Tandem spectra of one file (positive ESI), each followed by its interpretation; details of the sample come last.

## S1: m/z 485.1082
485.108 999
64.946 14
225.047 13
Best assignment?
Best ion formula, uncertain: C22H22NaO11+. This scan alone may not settle the call. It comes off at 6.4 min.

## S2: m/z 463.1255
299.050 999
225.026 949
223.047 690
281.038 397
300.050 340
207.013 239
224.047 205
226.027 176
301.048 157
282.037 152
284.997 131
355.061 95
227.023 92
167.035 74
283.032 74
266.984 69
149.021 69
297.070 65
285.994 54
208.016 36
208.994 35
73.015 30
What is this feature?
Best ion formula, uncertain: C22H23O11+. This ion alone may not settle the call. It comes off at 6.4 min.

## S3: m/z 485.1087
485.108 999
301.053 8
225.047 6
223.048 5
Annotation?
Best ion formula, uncertain: C22H22NaO11+. This scan alone may not settle the call. It comes off at 6.4 min.

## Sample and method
Source given for the study: Rivulariaceae
Mass spectrometer: maXis
Method: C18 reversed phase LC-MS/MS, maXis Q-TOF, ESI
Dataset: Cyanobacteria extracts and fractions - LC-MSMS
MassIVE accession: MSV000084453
